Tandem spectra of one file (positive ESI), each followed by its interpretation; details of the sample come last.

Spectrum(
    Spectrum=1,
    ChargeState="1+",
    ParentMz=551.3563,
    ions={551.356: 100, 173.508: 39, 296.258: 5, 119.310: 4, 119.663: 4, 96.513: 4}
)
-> The ion is C29H52NaO8+. Another ion of the same compound would help confirm this. tR 17.1 min.

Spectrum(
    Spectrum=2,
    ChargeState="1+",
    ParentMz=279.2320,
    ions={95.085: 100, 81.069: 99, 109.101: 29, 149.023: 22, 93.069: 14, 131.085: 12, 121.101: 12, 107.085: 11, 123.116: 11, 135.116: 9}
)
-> Probably FA 18:3, C18H30O2, as [M+H]+. tR 15.6 min.
Assigned peaks: 81.069 = C6H9+; 93.069 = C7H9+; 95.085 = C7H11+; 107.085 = C8H11+; 109.101 = C8H13+; 121.101 = C9H13+; 123.116 = C9H15+; 131.085 = C10H11+; 135.116 = C10H15+

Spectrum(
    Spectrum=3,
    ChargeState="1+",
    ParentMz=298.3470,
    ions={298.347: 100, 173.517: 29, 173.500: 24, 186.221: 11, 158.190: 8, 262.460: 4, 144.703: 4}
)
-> Tentatively Octyl-decyl-dimethylammonium, CCCCCCCCCC[N+](C)(C)CCCCCCCC or a related isomer (C20H44N, [M]+). tR 14.5 min.

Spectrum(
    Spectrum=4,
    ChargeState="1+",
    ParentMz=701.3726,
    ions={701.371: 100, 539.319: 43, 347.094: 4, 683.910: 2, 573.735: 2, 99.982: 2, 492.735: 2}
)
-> Best ion formula, uncertain: C33H58NaO14+. tR 14.7 min.
Assigned peaks: 347.094 = C12H20NaO10+; 701.371 = C33H58NaO14+ (precursor)

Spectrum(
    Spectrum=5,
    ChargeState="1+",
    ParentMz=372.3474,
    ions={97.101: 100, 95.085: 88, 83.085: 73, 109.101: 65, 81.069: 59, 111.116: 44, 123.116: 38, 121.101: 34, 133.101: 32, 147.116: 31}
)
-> Ion C22H46NO3+, likely [M+NH4]+ of C22H42O3; structure open. tR 16.2 min.
Assigned peaks: 81.069 = C6H9+; 83.085 = C6H11+; 95.085 = C7H11+; 97.101 = C7H13+; 109.101 = C8H13+; 111.116 = C8H15+; 121.101 = C9H13+; 123.116 = C9H15+; 133.101 = C10H13+; 147.116 = C11H15+

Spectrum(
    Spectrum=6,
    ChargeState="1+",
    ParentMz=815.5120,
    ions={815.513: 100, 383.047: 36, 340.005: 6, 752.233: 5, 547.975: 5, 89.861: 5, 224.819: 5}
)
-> Best ion formula, uncertain: C41H76NaO14+. Another ion of the same compound would help confirm this. tR 16.8 min.

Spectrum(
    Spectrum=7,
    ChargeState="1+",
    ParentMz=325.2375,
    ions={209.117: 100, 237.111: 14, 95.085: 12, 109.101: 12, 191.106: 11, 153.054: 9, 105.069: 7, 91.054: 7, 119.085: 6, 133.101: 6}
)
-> Best ion formula, uncertain: C19H33O4+. tR 15.5 min.
Assigned peaks: 91.054 = C7H7+; 95.085 = C7H11+; 105.069 = C8H9+; 109.101 = C8H13+; 119.085 = C9H11+; 133.101 = C10H13+; 153.054 = C8H9O3+; 209.117 = C12H17O3+

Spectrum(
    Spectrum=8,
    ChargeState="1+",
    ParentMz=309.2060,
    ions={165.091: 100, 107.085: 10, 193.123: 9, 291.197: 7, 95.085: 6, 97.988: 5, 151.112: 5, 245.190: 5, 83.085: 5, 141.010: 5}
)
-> Ion C18H29O4+, likely [M+H]+ of C18H28O4; structure open. tR 14.9 min.
Assigned peaks: 83.085 = C6H11+; 95.085 = C7H11+; 107.085 = C8H11+; 151.112 = C10H15O+; 165.091 = C10H13O2+; 193.123 = C12H17O2+

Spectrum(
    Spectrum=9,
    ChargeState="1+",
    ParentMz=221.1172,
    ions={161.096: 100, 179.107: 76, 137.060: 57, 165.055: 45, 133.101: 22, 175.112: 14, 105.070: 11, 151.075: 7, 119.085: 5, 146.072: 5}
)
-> Ion C13H17O3+, likely [M+H]+ of C13H16O3; structure open. tR 15.9 min.
Assigned peaks: 105.070 = C8H9+; 119.085 = C9H11+; 133.101 = C10H13+; 137.060 = C8H9O2+; 151.075 = C9H11O2+; 161.096 = C11H13O+; 165.055 = C9H9O3+; 175.112 = C12H15O+; 179.107 = C11H15O2+
Candidates for C13H16O3 [M+H]+, with the chance of each: CC(=O)C=CC12OC1(C)C=CC(=O)C2(C)C: 0.29; 7-tert-butyl-1-oxaspiro[4.5]deca-6,9-diene-2,8-dione, CC(C)(C)C1=CC2(C=CC1=O)CCC(=O)O2: 0.05; not listed: 0.66

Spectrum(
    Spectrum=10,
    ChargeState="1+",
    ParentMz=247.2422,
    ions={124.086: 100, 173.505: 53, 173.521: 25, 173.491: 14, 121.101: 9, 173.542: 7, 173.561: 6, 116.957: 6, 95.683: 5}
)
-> Best ion formula, uncertain: C18H31+. May be an in-source fragment. Much of the strong signal is not assigned to this ion. tR 15.4 min.

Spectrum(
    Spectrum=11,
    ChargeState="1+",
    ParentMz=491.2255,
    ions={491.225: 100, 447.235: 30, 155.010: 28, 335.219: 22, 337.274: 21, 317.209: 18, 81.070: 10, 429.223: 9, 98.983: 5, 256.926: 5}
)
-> Best ion formula, uncertain: C24H36NaO9+. tR 14.3 min.

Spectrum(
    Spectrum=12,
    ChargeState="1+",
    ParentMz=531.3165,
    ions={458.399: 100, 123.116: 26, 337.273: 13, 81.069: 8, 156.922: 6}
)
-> Best ion formula, uncertain: C27H47O10+. Another ion of the same compound would help confirm this. Much of the strong signal is not assigned to this ion. tR 15.7 min.

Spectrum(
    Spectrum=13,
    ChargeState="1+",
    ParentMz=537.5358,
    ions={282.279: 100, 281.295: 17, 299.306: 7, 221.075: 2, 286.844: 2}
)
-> Tentatively N-[2-(hexadecanoylamino)ethyl]hexadecanamide, CCCCCCCCCCCCCCCC(=O)NCCNC(=O)CCCCCCCCCCCCCCC or a related isomer (C34H68N2O2, [M+H]+). tR 15.9 min.
Assigned peaks: 281.295 = C18H37N2+; 282.279 = C18H36NO+
Candidates for C34H68N2O2 [M+H]+, with the chance of each: N-[2-(hexadecanoylamino)ethyl]hexadecanamide, CCCCCCCCCCCCCCCC(=O)NCCNC(=O)CCCCCCCCCCCCCCC: 0.57; 2-hexyl-N-[2-(2-hexyldecanoylamino)ethyl]decanamide, CCCCCCCCC(CCCCCC)C(=O)NCCNC(=O)C(CCCCCC)CCCCCCCC: 0.04; not listed: 0.39

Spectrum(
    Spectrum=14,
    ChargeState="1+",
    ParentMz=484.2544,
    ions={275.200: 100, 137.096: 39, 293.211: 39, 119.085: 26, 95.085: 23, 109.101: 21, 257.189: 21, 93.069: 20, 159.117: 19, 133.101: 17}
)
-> Best ion formula, uncertain: C24H38NO9+. tR 13.8 min.
Assigned peaks: 93.069 = C7H9+; 95.085 = C7H11+; 109.101 = C8H13+; 119.085 = C9H11+; 133.101 = C10H13+; 137.096 = C9H13O+; 159.117 = C12H15+; 257.189 = C18H25O+; 275.200 = C18H27O2+; 293.211 = C18H29O3+

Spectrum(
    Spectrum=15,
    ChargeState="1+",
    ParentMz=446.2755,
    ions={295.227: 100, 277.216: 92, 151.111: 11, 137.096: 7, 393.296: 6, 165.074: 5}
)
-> Fragments with one fitting formula: 151.111 C10H15O+, 137.096 C9H13O+. Formula: undetermined. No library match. tR 13.7 min.

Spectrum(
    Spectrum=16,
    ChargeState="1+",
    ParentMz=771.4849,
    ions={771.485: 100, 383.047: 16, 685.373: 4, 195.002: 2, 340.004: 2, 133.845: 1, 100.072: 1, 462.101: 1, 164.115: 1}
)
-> Best ion formula, uncertain: C39H72NaO13+. Another ion of the same compound would help confirm this. tR 16.8 min.

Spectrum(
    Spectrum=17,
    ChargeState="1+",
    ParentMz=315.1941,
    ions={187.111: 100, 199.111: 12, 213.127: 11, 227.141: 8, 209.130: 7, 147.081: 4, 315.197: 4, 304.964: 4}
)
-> Tentatively CC(C)c1ccc2c(c1)C(=O)CC1C(C)(C(=O)O)CCCC21C (C20H26O3, [M+H]+). Class: Prenol lipids. tR 15.4 min.
Assigned peaks: 147.081 = C10H11O+; 187.111 = C13H15O+; 199.111 = C14H15O+; 213.127 = C15H17O+; 227.141 = C16H19O+; 315.197 = C20H27O3+ (precursor)
Candidates for C20H26O3 [M+H]+, with the chance of each: CC(C)c1ccc2c(c1)C(=O)CC1C(C)(C(=O)O)CCCC21C: 0.67; CC(C)c1ccc2c(c1)C(=O)CC1C(C)(C)CCCC21C(=O)O: 0.06; CC(C)c1ccc2c(c1)C(=O)CC1C(C)(OC=O)CCCC21C: 0.05; CC(C)c1ccc2c(c1)CC(=O)C1C(C)(C(=O)O)CCCC21C: 0.04; CC(C)c1ccc2c(c1)C(=O)CC1(C)C(C(=O)O)CCCC21C: 0.04; not listed: 0.14

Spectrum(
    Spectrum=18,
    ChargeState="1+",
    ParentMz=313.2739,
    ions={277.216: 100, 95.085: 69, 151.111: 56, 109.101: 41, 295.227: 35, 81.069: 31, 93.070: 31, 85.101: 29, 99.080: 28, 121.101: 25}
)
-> The ion is C19H37O3+. tR 14.3 min.
Assigned peaks: 81.069 = C6H9+; 85.101 = C6H13+; 93.070 = C7H9+; 95.085 = C7H11+; 99.080 = C6H11O+; 109.101 = C8H13+; 121.101 = C9H13+; 151.111 = C10H15O+

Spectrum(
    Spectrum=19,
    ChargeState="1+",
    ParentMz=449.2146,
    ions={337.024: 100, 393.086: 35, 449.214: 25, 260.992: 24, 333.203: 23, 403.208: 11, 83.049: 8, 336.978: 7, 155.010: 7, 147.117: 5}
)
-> Neutral losses: CH2O2 to 403.208. Fragments with one fitting formula: 147.117 C11H15+, 83.049 C5H7O+. Formula: undetermined. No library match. tR 13.6 min.

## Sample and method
Organism or sample type: Sorghum bicolor
Acquired on: Orbitrap Fusion
Sample: method: HSS T3 reversed-phase LC, positive ESI, Orbitrap Fusion; material: root; strain: accession PI29
Project: Sorghum Root Metabolomics
